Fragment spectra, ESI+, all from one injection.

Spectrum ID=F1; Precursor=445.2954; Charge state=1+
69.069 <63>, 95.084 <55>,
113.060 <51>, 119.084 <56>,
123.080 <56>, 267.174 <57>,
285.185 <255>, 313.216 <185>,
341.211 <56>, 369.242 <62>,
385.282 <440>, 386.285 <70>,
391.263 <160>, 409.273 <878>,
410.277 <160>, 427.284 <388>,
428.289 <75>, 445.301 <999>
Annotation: Precursor loses H2O to 427.284, 2 H2O to 409.273, 3 H2O to 391.263. Low-mass fragments fit 123.080 C8H11O+, 113.060 C6H9O2+. tR 350 s.

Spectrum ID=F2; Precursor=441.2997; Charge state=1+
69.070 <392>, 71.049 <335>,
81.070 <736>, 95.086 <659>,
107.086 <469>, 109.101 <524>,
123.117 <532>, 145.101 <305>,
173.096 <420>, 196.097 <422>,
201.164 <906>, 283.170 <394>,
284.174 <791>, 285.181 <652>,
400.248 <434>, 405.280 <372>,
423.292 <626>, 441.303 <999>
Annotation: Precursor loses 2 H2O to 405.280. Low-mass fragments fit 145.101 C11H13+, 109.101 C8H13+, 107.086 C8H11+, 95.086 C7H11+, 81.070 C6H9+, 71.049 C4H7O+, 69.070 C5H9+. tR 352 s.

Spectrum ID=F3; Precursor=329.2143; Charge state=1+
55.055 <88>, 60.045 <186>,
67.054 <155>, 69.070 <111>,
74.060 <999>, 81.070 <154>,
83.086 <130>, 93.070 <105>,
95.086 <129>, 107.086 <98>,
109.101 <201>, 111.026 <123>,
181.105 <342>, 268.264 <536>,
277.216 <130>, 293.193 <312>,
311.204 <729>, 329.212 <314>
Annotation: Precursor loses H2O to 311.204, 2 H2O to 293.193. Low-mass fragments fit 109.101 C8H13+, 95.086 C7H11+, 83.086 C6H11+, 81.070 C6H9+, 74.060 C3H8NO+, 69.070 C5H9+, 67.054 C5H7+, 60.045 C2H6NO+. tR 359 s.

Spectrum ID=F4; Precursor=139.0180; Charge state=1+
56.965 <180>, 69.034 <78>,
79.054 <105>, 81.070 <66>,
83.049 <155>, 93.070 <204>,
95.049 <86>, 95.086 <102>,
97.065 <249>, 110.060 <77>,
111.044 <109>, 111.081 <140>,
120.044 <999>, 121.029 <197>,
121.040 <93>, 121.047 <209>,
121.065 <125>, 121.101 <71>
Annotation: Unknown. tR 360 s.

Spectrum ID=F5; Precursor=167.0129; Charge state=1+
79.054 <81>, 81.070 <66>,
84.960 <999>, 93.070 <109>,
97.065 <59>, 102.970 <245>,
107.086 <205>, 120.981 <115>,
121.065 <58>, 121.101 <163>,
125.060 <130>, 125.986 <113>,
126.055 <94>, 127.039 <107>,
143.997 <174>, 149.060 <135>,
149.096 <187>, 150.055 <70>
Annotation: Best ion formula, uncertain: C11H3O2+. May be an in-source fragment. Much of the strong signal is not assigned to this ion. tR 360 s.

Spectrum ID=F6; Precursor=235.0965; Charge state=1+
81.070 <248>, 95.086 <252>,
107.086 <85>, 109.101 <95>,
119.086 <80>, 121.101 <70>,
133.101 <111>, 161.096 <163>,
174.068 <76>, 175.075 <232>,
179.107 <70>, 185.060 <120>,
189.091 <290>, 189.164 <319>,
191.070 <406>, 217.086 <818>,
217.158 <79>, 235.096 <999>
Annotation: Precursor loses H2O to 217.086, CH2O2 to 189.091, C2H4O2 to 175.075, C2H2O3 to 161.096. Fragments: 217.086 C13H13O3+, 191.070 C11H11O3+, 189.091 C12H13O2+, 95.086 C7H11+. Likely formula C13H14O4 ([M+H]+, ion C13H15O4+). Confidence 0.81. tR 369 s.

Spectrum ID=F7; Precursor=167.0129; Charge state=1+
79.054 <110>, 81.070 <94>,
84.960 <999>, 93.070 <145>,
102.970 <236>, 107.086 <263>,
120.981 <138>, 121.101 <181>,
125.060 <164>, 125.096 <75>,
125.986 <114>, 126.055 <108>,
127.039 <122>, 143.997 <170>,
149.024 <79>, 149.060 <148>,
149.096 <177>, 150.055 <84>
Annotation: Likely calcium adduct ion: CaC5H7N2O2+. This scan alone may not settle the call. Confidence 0.84. tR 374 s.

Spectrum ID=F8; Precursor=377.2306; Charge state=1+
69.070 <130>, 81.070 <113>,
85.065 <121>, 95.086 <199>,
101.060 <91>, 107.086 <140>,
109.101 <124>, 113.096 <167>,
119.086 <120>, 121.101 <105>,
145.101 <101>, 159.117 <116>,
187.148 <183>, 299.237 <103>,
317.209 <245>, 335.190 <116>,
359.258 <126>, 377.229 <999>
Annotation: Precursor loses C2H4O2 to 317.209. Low-mass fragments fit 159.117 C12H15+, 119.086 C9H11+, 113.096 C7H13O+, 109.101 C8H13+, 107.086 C8H11+, 95.086 C7H11+, 85.065 C5H9O+, 69.070 C5H9+. tR 377 s.

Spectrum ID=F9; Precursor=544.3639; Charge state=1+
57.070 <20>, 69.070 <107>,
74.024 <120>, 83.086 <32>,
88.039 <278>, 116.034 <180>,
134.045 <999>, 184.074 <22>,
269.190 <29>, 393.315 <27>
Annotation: Best ion formula, uncertain: C32H50NO6+. This scan alone may not settle the call. Confidence 0.79. tR 378 s.

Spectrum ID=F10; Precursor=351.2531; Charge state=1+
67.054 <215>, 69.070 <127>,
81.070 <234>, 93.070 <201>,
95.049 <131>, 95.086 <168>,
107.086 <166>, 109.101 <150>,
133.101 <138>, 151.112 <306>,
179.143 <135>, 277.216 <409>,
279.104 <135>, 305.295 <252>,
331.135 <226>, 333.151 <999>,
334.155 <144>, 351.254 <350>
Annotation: Main product ions: 277.216 C18H29O2+, 151.112 C10H15O+, 81.070 C6H9+. Likely formula C21H34O4 ([M+H]+, ion C21H35O4+). Confidence 0.79. tR 379 s.

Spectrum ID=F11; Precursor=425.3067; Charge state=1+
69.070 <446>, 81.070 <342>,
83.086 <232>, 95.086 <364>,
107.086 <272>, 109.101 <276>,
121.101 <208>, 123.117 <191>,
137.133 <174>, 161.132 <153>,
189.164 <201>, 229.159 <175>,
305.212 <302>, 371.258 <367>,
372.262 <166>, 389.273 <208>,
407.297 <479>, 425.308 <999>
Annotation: Precursor loses H2O to 407.297. Low-mass fragments fit 161.132 C12H17+, 137.133 C10H17+, 109.101 C8H13+, 107.086 C8H11+, 95.086 C7H11+, 83.086 C6H11+, 81.070 C6H9+, 69.070 C5H9+. tR 381 s.

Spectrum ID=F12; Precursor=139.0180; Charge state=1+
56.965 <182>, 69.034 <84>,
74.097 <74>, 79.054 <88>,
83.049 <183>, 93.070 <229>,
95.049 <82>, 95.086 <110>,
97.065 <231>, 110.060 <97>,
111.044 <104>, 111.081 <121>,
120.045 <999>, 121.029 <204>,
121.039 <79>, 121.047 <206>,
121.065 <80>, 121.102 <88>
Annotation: Likely calcium adduct ion: CaC4H7N2O+. This scan alone may not settle the call. Confidence 0.77. tR 382 s.

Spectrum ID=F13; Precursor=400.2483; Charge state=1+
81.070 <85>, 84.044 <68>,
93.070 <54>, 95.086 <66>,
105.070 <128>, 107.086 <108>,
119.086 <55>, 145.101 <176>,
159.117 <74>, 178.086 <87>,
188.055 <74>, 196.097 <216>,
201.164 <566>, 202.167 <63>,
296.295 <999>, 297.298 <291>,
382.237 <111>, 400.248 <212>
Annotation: Precursor loses H2O to 382.237. Peaks explained: 201.164 C15H21+, 196.097 C10H14NO3+, 145.101 C11H13+, 105.070 C8H9+. Likely formula C24H33NO4 ([M+H]+, ion C24H34NO4+). Confidence 0.92. tR 383 s.
Chance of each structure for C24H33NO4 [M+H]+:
CC=CC=CC1C=CC2CC(C)CCC2C1(C)C(=O)C1C(=O)NC(C(C)O)C1=O, p=0.26
CC=CC=CC1C=CC2CC(C)CCC2C1(C)C(O)=C1C(=O)C(CO)N(C)C1=O, p=0.16
not listed, p=0.58

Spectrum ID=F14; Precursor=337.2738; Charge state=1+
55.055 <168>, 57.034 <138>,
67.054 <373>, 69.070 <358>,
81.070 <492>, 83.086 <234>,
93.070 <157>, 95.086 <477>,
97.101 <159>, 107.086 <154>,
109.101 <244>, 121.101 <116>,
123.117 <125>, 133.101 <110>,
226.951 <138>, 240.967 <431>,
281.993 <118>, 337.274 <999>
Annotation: Fragment formulas: 95.086 C7H11+, 81.070 C6H9+, 67.054 C5H7+. Tentatively the lipid MG 18:2 (C21H38O4, [M+H-H2O]+). Confidence 0.64. tR 387 s.

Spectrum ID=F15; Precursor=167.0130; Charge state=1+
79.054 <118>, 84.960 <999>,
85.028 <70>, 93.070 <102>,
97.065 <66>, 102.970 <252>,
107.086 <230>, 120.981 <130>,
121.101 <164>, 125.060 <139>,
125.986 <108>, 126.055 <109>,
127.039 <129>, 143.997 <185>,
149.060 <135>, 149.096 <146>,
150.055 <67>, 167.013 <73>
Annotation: Likely calcium adduct ion: CaC5H7N2O2+. Confidence 0.54. tR 388 s.

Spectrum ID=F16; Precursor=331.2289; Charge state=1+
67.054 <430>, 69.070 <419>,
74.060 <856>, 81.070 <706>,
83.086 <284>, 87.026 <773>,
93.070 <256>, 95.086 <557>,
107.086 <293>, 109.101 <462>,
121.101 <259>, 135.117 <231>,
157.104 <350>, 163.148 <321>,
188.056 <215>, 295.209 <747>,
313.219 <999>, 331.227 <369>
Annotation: Precursor loses H2O to 313.219, 2 H2O to 295.209. Likely formula C18H34O3S ([M+H]+, ion C18H35O3S+). This scan alone may not settle the call. Confidence 0.73. tR 389 s.

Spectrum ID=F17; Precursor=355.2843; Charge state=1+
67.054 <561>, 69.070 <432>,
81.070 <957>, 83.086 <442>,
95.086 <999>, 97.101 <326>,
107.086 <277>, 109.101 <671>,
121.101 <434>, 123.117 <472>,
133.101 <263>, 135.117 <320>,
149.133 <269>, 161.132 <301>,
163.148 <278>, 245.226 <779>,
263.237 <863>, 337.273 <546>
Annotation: Precursor loses H2O to 337.273. Likely formula C21H38O4 ([M+H]+, ion C21H39O4+). Confidence 0.97. tR 392 s.

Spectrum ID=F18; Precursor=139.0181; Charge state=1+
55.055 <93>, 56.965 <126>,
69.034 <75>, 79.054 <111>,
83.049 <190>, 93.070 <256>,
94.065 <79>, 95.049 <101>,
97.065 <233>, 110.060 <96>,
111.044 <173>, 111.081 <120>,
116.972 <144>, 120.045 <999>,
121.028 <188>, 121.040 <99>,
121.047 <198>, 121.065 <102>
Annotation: Likely calcium adduct ion: CaC4H7N2O+. This scan alone may not settle the call. Confidence 0.77. tR 395 s.

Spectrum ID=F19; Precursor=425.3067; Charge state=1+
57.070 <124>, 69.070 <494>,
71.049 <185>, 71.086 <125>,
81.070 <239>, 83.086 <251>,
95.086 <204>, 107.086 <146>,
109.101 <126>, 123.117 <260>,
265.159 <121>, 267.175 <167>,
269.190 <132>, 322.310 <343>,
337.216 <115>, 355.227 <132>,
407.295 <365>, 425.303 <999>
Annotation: Best ion formula, uncertain: C28H41O3+. This scan alone may not settle the call. Confidence 0.67. tR 395 s.

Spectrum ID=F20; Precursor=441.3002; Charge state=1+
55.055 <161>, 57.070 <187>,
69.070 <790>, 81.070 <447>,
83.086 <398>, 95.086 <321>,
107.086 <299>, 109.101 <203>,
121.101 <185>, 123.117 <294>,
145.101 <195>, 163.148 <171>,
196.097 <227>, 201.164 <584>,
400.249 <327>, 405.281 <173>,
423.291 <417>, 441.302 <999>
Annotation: Assigned ions: 201.164 C15H21+, 83.086 C6H11+, 81.070 C6H9+, 69.070 C5H9+. Likely formula C28H40O4 ([M+H]+, ion C28H41O4+). Confidence 0.73. tR 398 s.

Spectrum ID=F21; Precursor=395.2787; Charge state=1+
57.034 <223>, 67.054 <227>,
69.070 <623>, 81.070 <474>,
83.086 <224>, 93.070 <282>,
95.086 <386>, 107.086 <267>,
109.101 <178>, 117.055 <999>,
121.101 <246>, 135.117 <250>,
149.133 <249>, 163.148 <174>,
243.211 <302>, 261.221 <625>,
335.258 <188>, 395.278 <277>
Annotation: Precursor loses C2H4O2 to 335.258. Fragments: 261.221 C18H29O+, 117.055 C5H9O3+, 69.070 C5H9+. Best ion formula, uncertain: C23H39O5+. Confidence 0.89. tR 404 s.

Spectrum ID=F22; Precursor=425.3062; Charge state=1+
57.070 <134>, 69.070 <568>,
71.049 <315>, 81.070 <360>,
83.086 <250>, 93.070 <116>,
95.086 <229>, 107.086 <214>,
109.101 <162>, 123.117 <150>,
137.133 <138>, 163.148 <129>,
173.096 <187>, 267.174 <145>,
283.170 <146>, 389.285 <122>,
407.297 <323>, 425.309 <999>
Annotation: Precursor loses H2O to 407.297, 2 H2O to 389.285. Low-mass fragments fit 137.133 C10H17+, 109.101 C8H13+, 107.086 C8H11+, 95.086 C7H11+, 83.086 C6H11+, 81.070 C6H9+, 71.049 C4H7O+, 69.070 C5H9+. tR 406 s.

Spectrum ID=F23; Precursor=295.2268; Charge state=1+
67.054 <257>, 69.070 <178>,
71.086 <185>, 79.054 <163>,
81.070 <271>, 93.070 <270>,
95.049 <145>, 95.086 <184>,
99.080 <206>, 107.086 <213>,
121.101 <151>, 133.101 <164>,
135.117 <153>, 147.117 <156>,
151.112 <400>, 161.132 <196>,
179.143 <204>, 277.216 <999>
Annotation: Precursor loses H2O to 277.216. Fragment formulas: 277.216 C18H29O2+, 151.112 C10H15O+, 81.070 C6H9+. Tentatively the lipid FA 18:3;O (C18H30O3, [M+H]+). Confidence 0.56. tR 407 s.

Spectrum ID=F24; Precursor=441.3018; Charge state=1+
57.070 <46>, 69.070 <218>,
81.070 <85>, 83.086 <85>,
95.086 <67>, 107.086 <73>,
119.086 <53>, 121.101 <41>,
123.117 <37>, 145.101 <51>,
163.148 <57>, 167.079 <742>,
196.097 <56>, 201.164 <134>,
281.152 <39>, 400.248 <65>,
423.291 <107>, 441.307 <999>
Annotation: Precursor loses H2O to 423.291. Low-mass fragments fit 163.148 C12H19+, 145.101 C11H13+, 119.086 C9H11+, 107.086 C8H11+, 95.086 C7H11+, 83.086 C6H11+, 81.070 C6H9+, 69.070 C5H9+. tR 409 s.

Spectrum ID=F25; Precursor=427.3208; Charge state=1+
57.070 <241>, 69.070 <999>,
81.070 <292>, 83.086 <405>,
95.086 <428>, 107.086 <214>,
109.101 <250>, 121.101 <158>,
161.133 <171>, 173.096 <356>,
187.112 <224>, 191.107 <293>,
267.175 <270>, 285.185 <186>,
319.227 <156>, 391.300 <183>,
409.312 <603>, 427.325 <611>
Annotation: Precursor loses 2 H2O to 391.300. Low-mass fragments fit 161.133 C12H17+, 109.101 C8H13+, 107.086 C8H11+, 95.086 C7H11+, 83.086 C6H11+, 81.070 C6H9+, 69.070 C5H9+, 57.070 C4H9+. tR 417 s.

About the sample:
Organism: Alternaria
Acquired on: Q Exactive
Sample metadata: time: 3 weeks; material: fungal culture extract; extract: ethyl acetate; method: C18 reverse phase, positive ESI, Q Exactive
Study: Chemical and Genetic Fungal Diversity
